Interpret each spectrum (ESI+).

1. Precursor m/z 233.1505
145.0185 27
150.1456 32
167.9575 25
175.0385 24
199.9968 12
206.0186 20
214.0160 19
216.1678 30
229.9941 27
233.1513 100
Ion formula probably C13H22NaO2+. This ion alone may not settle the call. Much of the strong signal is not assigned to this ion. It comes off at 4.4 min.

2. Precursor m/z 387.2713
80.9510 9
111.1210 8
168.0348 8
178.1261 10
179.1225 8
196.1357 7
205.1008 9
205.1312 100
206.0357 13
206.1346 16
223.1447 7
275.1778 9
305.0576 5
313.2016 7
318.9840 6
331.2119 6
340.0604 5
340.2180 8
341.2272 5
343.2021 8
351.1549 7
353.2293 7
Ion formula C20H36N4NaO2+; adduct and structure open. A better scan would help confirm this. (p = 0.96). It comes off at 3.4 min.
Annotated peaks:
  205.1008: C16H13+
  205.1312: C10H18N2NaO+
  313.2016: C16H26N4NaO+ (C4H10O lost)
  331.2119: C16H28N4NaO2+ (C4H8 lost)

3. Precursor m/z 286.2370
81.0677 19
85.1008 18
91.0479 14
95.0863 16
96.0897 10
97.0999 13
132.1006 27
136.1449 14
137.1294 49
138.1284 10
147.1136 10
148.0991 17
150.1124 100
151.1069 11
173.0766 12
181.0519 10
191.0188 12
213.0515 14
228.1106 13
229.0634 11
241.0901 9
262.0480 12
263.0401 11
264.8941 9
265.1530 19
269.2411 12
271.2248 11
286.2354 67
Ion formula probably C16H32NO3+. It comes off at 3.9 min.

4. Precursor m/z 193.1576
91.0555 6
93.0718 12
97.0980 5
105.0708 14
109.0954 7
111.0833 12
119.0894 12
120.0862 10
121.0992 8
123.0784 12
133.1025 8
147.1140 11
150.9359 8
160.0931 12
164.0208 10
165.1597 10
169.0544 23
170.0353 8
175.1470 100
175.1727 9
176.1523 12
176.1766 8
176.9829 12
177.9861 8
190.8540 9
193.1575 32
Ion formula probably C13H21O+. It comes off at 4.4 min.

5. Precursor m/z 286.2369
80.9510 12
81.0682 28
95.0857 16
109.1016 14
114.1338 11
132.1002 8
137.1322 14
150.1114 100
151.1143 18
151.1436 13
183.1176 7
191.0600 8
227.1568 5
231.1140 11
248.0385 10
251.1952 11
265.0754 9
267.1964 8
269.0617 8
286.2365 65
Ion formula probably C16H32NO3+. This spectrum alone may not be enough to confirm it. (p = 0.52). It comes off at 3.9 min.
Annotated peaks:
  95.0857: C7H11+
  109.1016: C8H13+
  137.1322: C10H17+
  150.1114: C6H16NO3+
  286.2365: precursor

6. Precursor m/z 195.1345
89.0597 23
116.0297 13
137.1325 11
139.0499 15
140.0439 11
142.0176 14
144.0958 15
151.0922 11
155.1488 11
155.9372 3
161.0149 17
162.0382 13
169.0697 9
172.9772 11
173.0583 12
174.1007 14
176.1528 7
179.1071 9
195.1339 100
Ion formula probably C10H20NaO2+. This ion alone may not settle the call. It comes off at 3.8 min.

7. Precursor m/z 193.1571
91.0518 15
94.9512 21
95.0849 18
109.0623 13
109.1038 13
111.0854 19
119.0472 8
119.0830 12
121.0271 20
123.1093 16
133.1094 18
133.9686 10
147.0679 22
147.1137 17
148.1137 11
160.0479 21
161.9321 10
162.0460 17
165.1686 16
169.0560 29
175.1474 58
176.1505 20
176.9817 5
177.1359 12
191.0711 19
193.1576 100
Ion formula C13H21O+; adduct and structure open. A better scan would help confirm this. Much of the strong signal is not assigned to this ion. It comes off at 4.3 min.

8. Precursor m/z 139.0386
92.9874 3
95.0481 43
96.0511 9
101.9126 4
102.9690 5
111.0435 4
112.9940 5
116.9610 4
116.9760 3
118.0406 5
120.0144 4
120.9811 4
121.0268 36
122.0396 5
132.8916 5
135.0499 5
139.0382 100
Ion formula C7H7O3+; adduct and structure open. A better scan would help confirm this. It comes off at 4.4 min.

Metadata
Study organism: Homo sapiens
Acquired on: maXis
This injection: method: UPLC-Q-TOF maXis positive mode; material: personal beauty product
Title: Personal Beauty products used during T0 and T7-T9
